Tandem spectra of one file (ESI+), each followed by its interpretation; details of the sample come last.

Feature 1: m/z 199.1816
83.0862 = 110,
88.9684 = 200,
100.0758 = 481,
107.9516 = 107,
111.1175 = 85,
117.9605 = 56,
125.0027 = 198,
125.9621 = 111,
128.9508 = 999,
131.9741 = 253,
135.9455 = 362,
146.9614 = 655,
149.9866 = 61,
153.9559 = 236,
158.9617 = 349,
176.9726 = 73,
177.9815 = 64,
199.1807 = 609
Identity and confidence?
Ion formula probably C11H23N2O+. This spectrum alone may not be enough to confirm it. Much of the strong signal is not assigned to this ion. RT = 282 s

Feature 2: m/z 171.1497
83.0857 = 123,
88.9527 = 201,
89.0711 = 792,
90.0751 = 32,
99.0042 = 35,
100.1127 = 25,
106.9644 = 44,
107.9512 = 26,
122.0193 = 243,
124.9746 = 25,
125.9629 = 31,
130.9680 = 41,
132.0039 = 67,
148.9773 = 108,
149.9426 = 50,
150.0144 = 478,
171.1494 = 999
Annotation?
Ion formula probably C9H19N2O+. This scan alone may not settle the call. RT = 286 s

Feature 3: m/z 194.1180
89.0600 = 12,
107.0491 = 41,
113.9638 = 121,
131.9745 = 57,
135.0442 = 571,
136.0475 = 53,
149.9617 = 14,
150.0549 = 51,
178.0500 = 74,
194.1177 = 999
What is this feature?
Ion formula probably C11H16NO2+. RT = 286 s.
Peaks: 194.1177 C11H16NO2+ (precursor); 150.0549 C8H8NO2+; 135.0442 C8H7O2+; 107.0491 C7H7O+

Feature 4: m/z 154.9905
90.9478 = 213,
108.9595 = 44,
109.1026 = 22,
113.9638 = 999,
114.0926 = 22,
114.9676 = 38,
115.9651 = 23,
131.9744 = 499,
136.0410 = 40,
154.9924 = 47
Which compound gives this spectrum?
Likely inorganic or metal-containing ion. RT = 287 s

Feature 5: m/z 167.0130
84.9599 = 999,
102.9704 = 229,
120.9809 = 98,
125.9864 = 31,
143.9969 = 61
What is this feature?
Reads as calcium adduct ion (CaC5H7N2O2+). RT = 290 s

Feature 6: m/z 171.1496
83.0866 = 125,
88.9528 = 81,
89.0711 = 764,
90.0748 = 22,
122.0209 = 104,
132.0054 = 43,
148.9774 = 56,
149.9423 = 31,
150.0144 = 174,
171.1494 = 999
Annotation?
C9H19N2O+; most likely C9H18N2O as [M+H]+. No structure assigned. This scan alone may not settle the call. RT = 297 s.
Peaks: 171.1494 C9H19N2O+ (precursor); 89.0711 C3H9N2O+

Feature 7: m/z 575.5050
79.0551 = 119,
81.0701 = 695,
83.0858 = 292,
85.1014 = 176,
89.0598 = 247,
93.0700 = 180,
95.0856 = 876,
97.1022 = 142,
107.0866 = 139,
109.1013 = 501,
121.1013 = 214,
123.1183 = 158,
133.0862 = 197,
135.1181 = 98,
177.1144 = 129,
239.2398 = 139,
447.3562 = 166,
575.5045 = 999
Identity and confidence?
C37H67O4+; most likely C37H68O5 as [M+H-H2O]+. No structure assigned. Class: Glycerolipids. RT = 299 s.
Peaks: 575.5045 C37H67O4+ (precursor); 121.1013 C9H13+; 109.1013 C8H13+; 107.0866 C8H11+; 97.1022 C7H13+; 95.0856 C7H11+; 93.0700 C7H9+; 85.1014 C6H13+; 83.0858 C6H11+; 81.0701 C6H9+; 79.0551 C6H7+

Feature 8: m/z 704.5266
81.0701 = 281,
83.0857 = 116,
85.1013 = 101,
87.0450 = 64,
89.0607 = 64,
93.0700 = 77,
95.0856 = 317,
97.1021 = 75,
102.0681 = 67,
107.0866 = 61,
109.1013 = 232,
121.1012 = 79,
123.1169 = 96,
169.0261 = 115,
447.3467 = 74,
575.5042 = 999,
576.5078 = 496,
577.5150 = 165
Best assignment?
Tentatively CCCCC=CCC=CCCCCCCCC(=O)OC(COC(=O)CCCCCCCCCCCCCCCC)COP(=O)(O)OC or a related isomer (C38H71O8P, [M+NH4]+). Class: Glycerophospholipids. RT = 301 s.
Peaks: 575.5042 C37H67O4+; 169.0261 C4H10O5P+; 123.1169 C9H15+; 121.1012 C9H13+; 109.1013 C8H13+; 97.1021 C7H13+; 95.0856 C7H11+; 93.0700 C7H9+; 87.0450 C4H7O2+; 85.1013 C6H13+; 83.0857 C6H11+; 81.0701 C6H9+
Possible structures for C38H71O8P [M+NH4]+ (probability): CCCCCC=CCC=CCCCCCCCC(=O)OC(COC(=O)CCCCCCCCCCCCCCC)COP(=O)(O)OC 30%; CCCCC=CCC=CCCCCCCCC(=O)OC(COC(=O)CCCCCCCCCCCCCCCC)COP(=O)(O)OC 4%; other 66%

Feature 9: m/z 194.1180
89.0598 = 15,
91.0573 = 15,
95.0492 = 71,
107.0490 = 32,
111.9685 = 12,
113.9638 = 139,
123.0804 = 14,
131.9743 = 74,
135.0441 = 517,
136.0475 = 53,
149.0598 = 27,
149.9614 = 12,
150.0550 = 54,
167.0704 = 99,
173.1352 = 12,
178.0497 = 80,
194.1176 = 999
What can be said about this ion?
C11H16NO2+; most likely C11H15NO2 as [M+H]+. No structure assigned. RT = 304 s.
Peaks: 194.1176 C11H16NO2+ (precursor); 150.0550 C8H8NO2+; 149.0598 C9H9O2+; 135.0441 C8H7O2+; 107.0490 C7H7O+; 95.0492 C6H7O+

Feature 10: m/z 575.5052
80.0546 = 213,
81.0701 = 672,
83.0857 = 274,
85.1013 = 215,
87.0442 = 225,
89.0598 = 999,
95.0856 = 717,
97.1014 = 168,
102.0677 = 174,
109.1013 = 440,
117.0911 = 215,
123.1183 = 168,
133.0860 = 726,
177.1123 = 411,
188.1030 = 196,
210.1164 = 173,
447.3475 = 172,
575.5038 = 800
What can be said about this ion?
Ion formula probably C37H67O4+. This spectrum alone may not be enough to confirm it. RT = 316 s.
Peaks: 575.5038 C37H67O4+ (precursor); 447.3475 C28H47O4+; 117.0911 C6H13O2+; 109.1013 C8H13+; 97.1014 C7H13+; 95.0856 C7H11+; 87.0442 C4H7O2+; 85.1013 C6H13+; 83.0857 C6H11+; 81.0701 C6H9+

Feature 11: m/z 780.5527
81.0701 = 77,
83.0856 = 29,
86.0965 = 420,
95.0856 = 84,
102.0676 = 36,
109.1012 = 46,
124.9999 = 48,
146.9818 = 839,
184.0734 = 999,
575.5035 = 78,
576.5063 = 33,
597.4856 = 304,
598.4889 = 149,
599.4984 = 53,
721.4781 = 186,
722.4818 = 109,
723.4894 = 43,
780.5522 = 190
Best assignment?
Ion formula probably C42H80NNaO8P+. Class: Glycerophospholipids. RT = 322 s.
Peaks: 780.5522 C42H80NNaO8P+ (precursor); 721.4781 C39H71NaO8P+; 146.9818 C2H5NaO4P+; 109.1012 C8H13+; 95.0856 C7H11+; 86.0965 C5H12N+; 81.0701 C6H9+

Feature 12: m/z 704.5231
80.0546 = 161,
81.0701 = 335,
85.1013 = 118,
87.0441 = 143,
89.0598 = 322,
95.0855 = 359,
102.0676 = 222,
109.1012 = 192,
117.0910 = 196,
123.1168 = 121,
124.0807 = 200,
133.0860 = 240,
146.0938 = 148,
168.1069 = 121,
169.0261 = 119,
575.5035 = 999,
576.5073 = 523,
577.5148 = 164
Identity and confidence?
C38H75NO8P+; most likely C38H71O8P as [M+NH4]+. No structure assigned. Class: Glycerophospholipids. RT = 324 s.
Peaks: 575.5035 C37H67O4+; 169.0261 C4H10O5P+; 123.1168 C9H15+; 117.0910 C6H13O2+; 109.1012 C8H13+; 95.0855 C7H11+; 87.0441 C4H7O2+; 85.1013 C6H13+; 81.0701 C6H9+
Possible structures for C38H71O8P [M+NH4]+ (probability): CCCCCC=CCC=CCCCCCCCC(=O)OC(COC(=O)CCCCCCCCCCCCCCC)COP(=O)(O)OC 30%; CCCCCCCC=CCCCCCCCC(=O)OCC(COP(=O)(O)OC)OC(=O)CCCCCCCC=CCCCCCCC 8%; CCCCCC=CCCCCCCCC(=O)OCC(COP(=O)(O)OC)OC(=O)CCCCCCCC=CCCCCCCCCC 6%; CCCCCC=CCC=CCCCCCCCCCC(=O)OC(COC(=O)CCCCCCCCCCCCC)COP(=O)(O)OC 5%; CCCCCC=CCC=CCCCCCCCC(=O)OCC(COP(=O)(O)OC)OC(=O)CCCCCCCCCCCCCCC (in silico) 4%; other 47%

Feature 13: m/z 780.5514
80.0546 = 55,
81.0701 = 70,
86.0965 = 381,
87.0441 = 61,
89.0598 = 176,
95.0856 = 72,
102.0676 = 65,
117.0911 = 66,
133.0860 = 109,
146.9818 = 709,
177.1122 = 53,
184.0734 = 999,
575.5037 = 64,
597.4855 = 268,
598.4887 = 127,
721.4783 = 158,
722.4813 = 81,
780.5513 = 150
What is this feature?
Probably PC 36:5, C44H78NO8P, as [M+H]+. RT = 329 s.
Peaks: 780.5513 C44H79NO8P+ (precursor); 721.4783 C41H70O8P+; 575.5037 C37H67O4+; 184.0734 C5H15NO4P+; 117.0911 C6H13O2+; 95.0856 C7H11+; 87.0441 C4H7O2+; 86.0965 C5H12N+; 81.0701 C6H9+

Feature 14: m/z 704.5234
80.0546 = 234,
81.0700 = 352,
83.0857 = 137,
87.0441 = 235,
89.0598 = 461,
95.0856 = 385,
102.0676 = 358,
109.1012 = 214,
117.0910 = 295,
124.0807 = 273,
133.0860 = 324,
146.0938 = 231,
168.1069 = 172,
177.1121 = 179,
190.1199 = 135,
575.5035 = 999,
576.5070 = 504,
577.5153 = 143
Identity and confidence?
C38H75NO8P+; most likely C38H71O8P as [M+NH4]+. No structure assigned. Class: Glycerophospholipids. RT = 332 s.
Peaks: 575.5035 C37H67O4+; 117.0910 C6H13O2+; 109.1012 C8H13+; 95.0856 C7H11+; 87.0441 C4H7O2+; 83.0857 C6H11+; 81.0700 C6H9+

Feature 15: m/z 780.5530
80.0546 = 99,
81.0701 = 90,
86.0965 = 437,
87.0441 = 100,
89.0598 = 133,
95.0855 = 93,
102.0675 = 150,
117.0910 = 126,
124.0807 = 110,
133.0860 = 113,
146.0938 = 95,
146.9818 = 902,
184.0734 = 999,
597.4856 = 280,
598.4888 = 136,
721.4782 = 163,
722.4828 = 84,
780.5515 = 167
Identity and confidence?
Ion formula probably C42H80NNaO8P+. Class: Glycerophospholipids. RT = 335 s.
Peaks: 780.5515 C42H80NNaO8P+ (precursor); 721.4782 C39H71NaO8P+; 146.9818 C2H5NaO4P+; 146.0938 C8H13NNa+; 117.0910 C6H13O2+; 95.0855 C7H11+; 87.0441 C4H7O2+; 86.0965 C5H12N+; 81.0701 C6H9+

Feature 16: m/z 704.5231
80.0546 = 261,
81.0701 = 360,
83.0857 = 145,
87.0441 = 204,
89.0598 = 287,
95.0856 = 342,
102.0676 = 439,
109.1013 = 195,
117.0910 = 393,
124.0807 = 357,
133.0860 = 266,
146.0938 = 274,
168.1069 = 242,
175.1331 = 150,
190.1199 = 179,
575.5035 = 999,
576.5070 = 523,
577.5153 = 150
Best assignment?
Tentatively the lipid PA 35:2 (C38H71O8P, [M+NH4]+). RT = 348 s.
Peaks: 575.5035 C37H67O4+; 175.1331 C9H19O3+; 117.0910 C6H13O2+; 109.1013 C8H13+; 95.0856 C7H11+; 87.0441 C4H7O2+; 83.0857 C6H11+; 81.0701 C6H9+

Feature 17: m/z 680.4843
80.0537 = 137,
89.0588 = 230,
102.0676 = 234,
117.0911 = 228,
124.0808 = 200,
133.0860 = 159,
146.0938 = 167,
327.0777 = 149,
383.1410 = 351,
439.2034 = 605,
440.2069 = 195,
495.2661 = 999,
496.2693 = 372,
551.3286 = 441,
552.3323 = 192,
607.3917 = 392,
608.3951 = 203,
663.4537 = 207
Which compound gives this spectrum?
[M+NH4]+ of C42H63O4P; best candidate, uncertain: Tris(2,4-di-tert-butylphenyl)phosphate, CC(C)(C)c1ccc(OP(=O)(Oc2ccc(C(C)(C)C)cc2C(C)(C)C)Oc2ccc(C(C)(C)C)cc2C(C)(C)C)c(C(C)(C)C)c1. RT = 350 s.
Peaks: 663.4537 C42H64O4P+; 607.3917 C38H56O4P+; 551.3286 C34H48O4P+; 495.2661 C30H40O4P+; 439.2034 C26H32O4P+; 383.1410 C22H24O4P+; 327.0777 C18H16O4P+
Possible structures for C42H63O4P [M+NH4]+ (probability): Tris(2,4-di-tert-butylphenyl)phosphate, CC(C)(C)c1ccc(OP(=O)(Oc2ccc(C(C)(C)C)cc2C(C)(C)C)Oc2ccc(C(C)(C)C)cc2C(C)(C)C)c(C(C)(C)C)c1 58%; other 42%

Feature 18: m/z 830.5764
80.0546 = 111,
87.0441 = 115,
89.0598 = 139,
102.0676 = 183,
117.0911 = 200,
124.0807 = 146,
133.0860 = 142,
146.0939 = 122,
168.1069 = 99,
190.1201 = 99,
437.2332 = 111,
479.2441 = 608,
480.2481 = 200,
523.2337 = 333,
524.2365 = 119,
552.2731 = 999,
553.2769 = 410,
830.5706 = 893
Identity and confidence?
Small ions: 133.0860 C6H13O3+, 117.0911 C6H13O2+, 89.0598 C4H9O2+, 87.0441 C4H7O2+. No formula scored well. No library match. RT = 358 s

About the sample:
Species: Zea mays
Acquired on: Q-Exactive
Preparation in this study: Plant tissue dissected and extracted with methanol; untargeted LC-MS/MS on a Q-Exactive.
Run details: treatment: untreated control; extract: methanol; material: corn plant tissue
Project: Corn-Bacillus Interaction V
MassIVE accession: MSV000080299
